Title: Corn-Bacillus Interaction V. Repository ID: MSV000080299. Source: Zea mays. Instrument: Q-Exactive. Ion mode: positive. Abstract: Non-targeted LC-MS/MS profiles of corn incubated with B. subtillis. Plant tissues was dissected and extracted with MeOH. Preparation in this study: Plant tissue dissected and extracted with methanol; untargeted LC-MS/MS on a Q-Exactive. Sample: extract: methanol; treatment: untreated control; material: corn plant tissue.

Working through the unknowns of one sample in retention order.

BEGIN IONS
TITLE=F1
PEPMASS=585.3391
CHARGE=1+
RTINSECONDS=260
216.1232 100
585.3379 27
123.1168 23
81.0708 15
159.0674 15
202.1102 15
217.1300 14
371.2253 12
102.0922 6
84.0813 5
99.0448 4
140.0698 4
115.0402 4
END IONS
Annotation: Ion formula probably C29H49N2O10+. Confidence 0.58.
Fragment ions: 81.0708 C6H9+; 84.0813 C5H10N+; 99.0448 C5H7O2+; 102.0922 C5H12NO+; 123.1168 C9H15+; 140.0698 C7H10NO2+; 159.0674 C10H9NO+•; 202.1102 C12H14N2O+•; 216.1232 C10H18NO4+; 585.3379 C29H49N2O10+ precursor

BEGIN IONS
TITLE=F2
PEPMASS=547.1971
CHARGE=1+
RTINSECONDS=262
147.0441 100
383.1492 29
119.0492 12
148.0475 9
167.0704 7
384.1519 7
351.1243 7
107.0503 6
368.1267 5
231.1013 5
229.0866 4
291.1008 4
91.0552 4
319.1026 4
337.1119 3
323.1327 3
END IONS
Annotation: Ion C31H31O9+, likely [M+H]+ of C31H30O9; structure open. Confidence 0.75.
Fragment ions: 119.0492 C8H7O+; 147.0441 C9H7O2+; 167.0704 C9H11O3+; 229.0866 C14H13O3+; 231.1013 C14H15O3+; 291.1008 C19H15O3+; 351.1243 C21H19O5+ (loss of C10H12O4); 383.1492 C22H23O6+ (loss of C9H8O3)

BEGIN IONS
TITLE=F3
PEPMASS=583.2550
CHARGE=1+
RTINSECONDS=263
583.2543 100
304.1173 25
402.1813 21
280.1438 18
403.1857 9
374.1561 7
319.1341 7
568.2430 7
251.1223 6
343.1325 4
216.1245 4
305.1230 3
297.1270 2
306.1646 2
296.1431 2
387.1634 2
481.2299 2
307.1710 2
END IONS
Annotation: Ion formula probably C30H40NaO10+. A better scan would help confirm this. Confidence 0.77.
Fragment ions: 280.1438 C17H21NaO2+•; 304.1173 C13H20O8+•; 307.1710 C21H23O2+; 319.1341 C21H19O3+; 343.1325 C21H20NaO3+; 402.1813 C24H27NaO4+•; 583.2543 C30H40NaO10+ precursor

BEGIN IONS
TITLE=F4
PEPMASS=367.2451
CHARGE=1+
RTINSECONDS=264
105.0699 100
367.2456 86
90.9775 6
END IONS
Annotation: Tentatively the lipid FA 18:1;O3 methyl ester (C19H36O5, [M+Na]+). This ion alone may not settle the call. Confidence 0.59.
Fragment ions: 105.0699 C8H9+; 367.2456 C19H36NaO5+ precursor

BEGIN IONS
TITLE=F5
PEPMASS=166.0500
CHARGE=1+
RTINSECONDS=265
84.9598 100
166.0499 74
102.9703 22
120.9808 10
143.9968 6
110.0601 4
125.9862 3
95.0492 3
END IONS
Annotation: Reads as calcium adduct ion (CaC2H12N3O3+). Confidence 0.59.

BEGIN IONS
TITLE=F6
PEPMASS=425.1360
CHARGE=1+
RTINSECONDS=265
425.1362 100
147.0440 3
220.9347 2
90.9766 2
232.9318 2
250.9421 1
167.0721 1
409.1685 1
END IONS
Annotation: Composition C22H26KO6+; not identified further. This ion alone may not settle the call.

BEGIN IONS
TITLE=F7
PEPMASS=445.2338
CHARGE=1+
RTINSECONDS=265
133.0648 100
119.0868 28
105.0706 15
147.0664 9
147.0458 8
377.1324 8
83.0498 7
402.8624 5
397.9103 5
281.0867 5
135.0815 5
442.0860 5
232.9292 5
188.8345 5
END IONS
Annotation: Ion formula probably C22H38O7P+. A better scan would help confirm this. Confidence 0.59.
Fragment ions: 83.0498 C5H7O+; 105.0706 C8H9+; 133.0648 C9H9O+; 135.0815 C9H11O+

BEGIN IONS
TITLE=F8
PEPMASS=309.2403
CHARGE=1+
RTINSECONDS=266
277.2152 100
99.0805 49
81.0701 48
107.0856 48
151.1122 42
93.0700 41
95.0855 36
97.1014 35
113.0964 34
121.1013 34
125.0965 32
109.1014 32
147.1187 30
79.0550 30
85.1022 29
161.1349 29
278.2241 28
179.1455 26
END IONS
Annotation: Likely the lipid FA 18:3;O methyl ester (C19H32O3, [M+H]+). Confidence 0.72.
Fragment ions: 79.0550 C6H7+; 81.0701 C6H9+; 85.1022 C6H13+; 93.0700 C7H9+; 95.0855 C7H11+; 97.1014 C7H13+; 99.0805 C6H11O+; 107.0856 C8H11+; 109.1014 C8H13+; 113.0964 C7H13O+ (loss of C12H20O2); 121.1013 C9H13+ (loss of C10H20O3); 125.0965 C8H13O+ (loss of C11H20O2); 151.1122 C10H15O+ (loss of C9H18O2); 277.2152 C18H29O2+ (loss of CH4O); 278.2241 C18H30O2+•

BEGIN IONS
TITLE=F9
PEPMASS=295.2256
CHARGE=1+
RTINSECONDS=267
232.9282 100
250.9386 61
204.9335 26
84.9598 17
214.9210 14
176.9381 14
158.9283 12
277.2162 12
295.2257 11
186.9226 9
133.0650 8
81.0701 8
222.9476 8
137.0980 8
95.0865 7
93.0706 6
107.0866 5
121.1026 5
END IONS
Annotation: Ion formula probably C18H31O3+. A better scan would help confirm this. Much of the strong signal is not assigned to this ion.

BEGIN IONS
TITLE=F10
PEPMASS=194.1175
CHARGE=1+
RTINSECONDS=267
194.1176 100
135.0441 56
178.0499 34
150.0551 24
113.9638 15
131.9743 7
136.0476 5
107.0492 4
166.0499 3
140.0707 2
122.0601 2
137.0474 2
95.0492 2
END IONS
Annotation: Ion C11H16NO2+, likely [M+H]+ of C11H15NO2; structure open. Confidence 0.74.
Fragment ions: 107.0492 C7H7O+ (loss of C4H9NO); 135.0441 C8H7O2+ (loss of C3H9N); 140.0707 C7H10NO2+ (loss of C4H6); 150.0551 C8H8NO2+ (loss of C3H8); 194.1176 C11H16NO2+ precursor

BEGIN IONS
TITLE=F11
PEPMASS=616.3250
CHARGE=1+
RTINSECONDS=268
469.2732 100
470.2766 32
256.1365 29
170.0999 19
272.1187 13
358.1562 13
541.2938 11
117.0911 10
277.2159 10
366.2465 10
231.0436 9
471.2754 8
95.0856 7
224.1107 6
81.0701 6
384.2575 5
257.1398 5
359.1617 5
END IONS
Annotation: Neutral losses: C2H5NO2 to 541.2938. By mass alone: 95.0856 C7H11+, 81.0701 C6H9+.

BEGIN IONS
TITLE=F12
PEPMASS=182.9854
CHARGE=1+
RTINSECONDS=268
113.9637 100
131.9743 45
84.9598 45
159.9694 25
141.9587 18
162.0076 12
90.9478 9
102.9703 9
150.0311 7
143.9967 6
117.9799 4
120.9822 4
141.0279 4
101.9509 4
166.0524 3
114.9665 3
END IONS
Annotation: Likely inorganic or metal-containing ion. Confidence 0.80.

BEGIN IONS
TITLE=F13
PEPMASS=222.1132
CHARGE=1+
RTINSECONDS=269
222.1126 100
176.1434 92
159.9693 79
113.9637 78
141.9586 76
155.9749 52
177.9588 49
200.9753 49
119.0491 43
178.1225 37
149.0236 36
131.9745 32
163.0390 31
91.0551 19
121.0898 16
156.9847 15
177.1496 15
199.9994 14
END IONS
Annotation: Composition C12H16NO3+; not identified further. A better scan would help confirm this. Much of the strong signal is not assigned to this ion.

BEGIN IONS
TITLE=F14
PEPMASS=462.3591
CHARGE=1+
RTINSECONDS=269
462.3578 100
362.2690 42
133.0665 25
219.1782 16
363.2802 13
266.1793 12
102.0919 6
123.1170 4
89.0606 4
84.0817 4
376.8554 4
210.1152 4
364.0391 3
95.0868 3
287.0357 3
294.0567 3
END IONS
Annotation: Composition C28H48NO4+; not identified further. A better scan would help confirm this.

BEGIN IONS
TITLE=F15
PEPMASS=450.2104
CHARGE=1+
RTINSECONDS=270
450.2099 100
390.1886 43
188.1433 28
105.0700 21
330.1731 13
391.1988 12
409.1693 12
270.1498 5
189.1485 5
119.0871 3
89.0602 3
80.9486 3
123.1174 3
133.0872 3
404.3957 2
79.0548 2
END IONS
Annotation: Neutral losses: C2H4O2 to 390.1886. By mass alone: 123.1174 C9H15+, 105.0700 C8H9+, 89.0602 C4H9O2+, 79.0548 C6H7+.

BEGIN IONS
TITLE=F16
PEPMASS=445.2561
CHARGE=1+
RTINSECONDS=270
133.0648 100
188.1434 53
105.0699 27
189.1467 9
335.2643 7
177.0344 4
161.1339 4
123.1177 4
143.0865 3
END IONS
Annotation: Ion formula probably C21H42KO7+. This ion alone may not settle the call. Confidence 0.60.
Fragment ions: 105.0699 C8H9+; 133.0648 C9H9O+

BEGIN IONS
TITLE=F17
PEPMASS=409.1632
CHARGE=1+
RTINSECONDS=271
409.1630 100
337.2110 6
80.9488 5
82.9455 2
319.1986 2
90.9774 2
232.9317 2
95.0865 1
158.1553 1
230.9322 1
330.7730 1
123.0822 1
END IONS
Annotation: Ion formula probably C22H26NaO6+. A better scan would help confirm this.

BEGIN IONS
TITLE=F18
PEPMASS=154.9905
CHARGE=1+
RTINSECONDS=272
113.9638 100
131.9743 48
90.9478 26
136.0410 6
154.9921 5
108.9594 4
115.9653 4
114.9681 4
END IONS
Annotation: Likely inorganic or metal-containing ion. Confidence 0.80.

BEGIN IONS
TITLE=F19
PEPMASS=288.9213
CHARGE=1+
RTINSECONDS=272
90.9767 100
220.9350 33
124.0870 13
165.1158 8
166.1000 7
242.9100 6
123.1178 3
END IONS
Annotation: Likely inorganic or metal-containing ion. Confidence 0.80.

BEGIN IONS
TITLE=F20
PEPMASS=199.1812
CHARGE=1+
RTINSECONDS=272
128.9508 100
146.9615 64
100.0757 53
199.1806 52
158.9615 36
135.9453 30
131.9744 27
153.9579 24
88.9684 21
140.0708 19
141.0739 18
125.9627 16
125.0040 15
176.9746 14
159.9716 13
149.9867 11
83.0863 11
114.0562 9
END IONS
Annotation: Ion formula probably C11H23N2O+. The call may need more than this one scan. Much of the strong signal is not assigned to this ion.

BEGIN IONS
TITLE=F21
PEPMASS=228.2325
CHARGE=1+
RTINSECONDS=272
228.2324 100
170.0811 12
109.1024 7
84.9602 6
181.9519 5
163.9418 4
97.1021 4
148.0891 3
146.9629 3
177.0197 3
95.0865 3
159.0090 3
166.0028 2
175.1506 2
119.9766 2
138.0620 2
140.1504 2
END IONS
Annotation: Ion formula probably C14H30NO+. A better scan would help confirm this.

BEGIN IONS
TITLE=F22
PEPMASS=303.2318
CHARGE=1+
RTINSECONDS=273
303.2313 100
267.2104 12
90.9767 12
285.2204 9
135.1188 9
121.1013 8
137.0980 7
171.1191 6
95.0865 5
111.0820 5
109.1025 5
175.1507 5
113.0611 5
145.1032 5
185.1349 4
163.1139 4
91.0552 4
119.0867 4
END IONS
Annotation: Composition C20H31O2+; not identified further.

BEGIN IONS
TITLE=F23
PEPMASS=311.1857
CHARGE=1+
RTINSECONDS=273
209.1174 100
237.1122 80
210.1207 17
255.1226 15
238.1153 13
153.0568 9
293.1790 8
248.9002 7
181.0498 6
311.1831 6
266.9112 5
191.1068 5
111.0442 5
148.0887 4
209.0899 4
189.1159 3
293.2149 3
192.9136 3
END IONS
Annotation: Ion C17H27O5+, likely [M+H]+ of C17H26O5; structure open. Confidence 0.86.
Fragment ions: 111.0442 C6H7O2+; 181.0498 C9H9O4+ (loss of C8H18O); 191.1068 C12H15O2+ (loss of C5H12O3); 209.1174 C12H17O3+ (loss of C5H10O2); 237.1122 C13H17O4+ (loss of C4H10O); 255.1226 C13H19O5+ (loss of C4H8); 311.1831 C17H27O5+ precursor

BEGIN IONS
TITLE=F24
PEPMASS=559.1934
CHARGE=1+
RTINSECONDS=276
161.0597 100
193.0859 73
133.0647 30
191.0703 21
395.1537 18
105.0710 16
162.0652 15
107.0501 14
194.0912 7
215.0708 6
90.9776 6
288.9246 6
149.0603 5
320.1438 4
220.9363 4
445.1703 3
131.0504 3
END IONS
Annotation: By mass alone: 107.0501 C7H7O+, 105.0710 C8H9+.

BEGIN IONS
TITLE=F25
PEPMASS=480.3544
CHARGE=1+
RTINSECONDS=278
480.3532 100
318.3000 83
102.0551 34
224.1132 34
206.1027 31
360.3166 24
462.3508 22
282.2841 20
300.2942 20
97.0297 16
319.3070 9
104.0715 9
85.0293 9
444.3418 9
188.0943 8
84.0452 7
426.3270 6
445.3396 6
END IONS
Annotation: Ion C24H50NO8+, likely [M+H]+ of C24H49NO8; structure open. A better scan would help confirm this. Confidence 0.91.
Fragment ions: 84.0452 C4H6NO+; 85.0293 C4H5O2+; 102.0551 C4H8NO2+; 104.0715 C4H10NO2+; 206.1027 C8H16NO5+; 224.1132 C8H18NO6+; 318.3000 C18H40NO3+ (loss of C6H10O5); 480.3532 C24H50NO8+ precursor
